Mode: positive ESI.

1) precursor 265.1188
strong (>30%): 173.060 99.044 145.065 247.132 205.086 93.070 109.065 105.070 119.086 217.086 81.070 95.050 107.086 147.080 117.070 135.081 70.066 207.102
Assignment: Best ion formula, uncertain: C13H17N2O4+. (p = 0.60). tR 4.1 min.
Peaks:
m/z 70.066 C4H8N+
m/z 81.070 C6H9+
m/z 93.070 C7H9+
m/z 95.050 C6H7O+
m/z 99.044 C5H7O2+
m/z 105.070 C8H9+
m/z 107.086 C8H11+
m/z 109.065 C7H9O+
m/z 117.070 C9H9+
m/z 119.086 C9H11+
m/z 135.081 C9H11O+
m/z 145.065 C10H9O+
m/z 147.080 C10H11O+
m/z 173.060 C11H9O2+
m/z 205.086 C12H13O3+
m/z 207.102 C12H15O3+

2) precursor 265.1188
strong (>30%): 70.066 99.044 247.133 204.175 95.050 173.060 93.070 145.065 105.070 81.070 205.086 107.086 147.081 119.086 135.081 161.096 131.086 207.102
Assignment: Likely Phenylacetylglutamine, NC(=O)CCC(NC(=O)Cc1ccccc1)C(=O)O (C13H16N2O4, [M+H]+). Class: Carboxylic acids and derivatives. This scan alone may not settle the call. (p = 0.74). tR 4.1 min.
Ranked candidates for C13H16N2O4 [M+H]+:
Phenylacetylglutamine, NC(=O)CCC(NC(=O)Cc1ccccc1)C(=O)O, p=0.74
NC(=O)CCC(NC(=O)C=CC1C=CC=C1)C(=O)O (in silico), p=0.03
other, p=0.23
Peaks:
m/z 70.066 C4H8N+
m/z 81.070 C6H9+
m/z 93.070 C7H9+
m/z 95.050 C6H7O+
m/z 99.044 C5H7O2+
m/z 105.070 C8H9+
m/z 107.086 C8H11+
m/z 119.086 C9H11+
m/z 131.086 C10H11+
m/z 135.081 C9H11O+
m/z 145.065 C10H9O+
m/z 147.081 C10H11O+
m/z 161.096 C11H13O+
m/z 173.060 C11H9O2+
m/z 205.086 C12H13O3+
m/z 207.102 C12H15O3+

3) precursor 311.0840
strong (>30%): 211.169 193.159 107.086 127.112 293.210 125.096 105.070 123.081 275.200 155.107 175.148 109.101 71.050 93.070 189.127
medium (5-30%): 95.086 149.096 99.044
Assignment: Best ion formula, uncertain: C12H15N4O4S+. This scan alone may not settle the call. (p = 0.87). tR 4.1 min.
Peaks:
m/z 71.050 C4H7O+
m/z 93.070 C7H9+
m/z 95.086 C7H11+
m/z 99.044 C5H7O2+
m/z 105.070 C8H9+
m/z 107.086 C8H11+
m/z 109.101 C8H13+
m/z 123.081 C8H11O+
m/z 125.096 C8H13O+
m/z 149.096 C10H13O+
m/z 155.107 C9H15O2+
m/z 189.127 C11H15N3+•

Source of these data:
Source given for the study: chemicals
Instrument: Q Exactive Plus
Preparation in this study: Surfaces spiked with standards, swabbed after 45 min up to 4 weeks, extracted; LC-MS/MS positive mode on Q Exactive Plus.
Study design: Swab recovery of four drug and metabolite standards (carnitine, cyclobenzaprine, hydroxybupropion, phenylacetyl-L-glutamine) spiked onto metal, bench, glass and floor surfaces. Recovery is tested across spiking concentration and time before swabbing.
Setting: Metal surface
Time: 2880 min
Dose: 0.01 uM
Material: hydroxybupropion
Project: Swabbing Project Massive Documents data
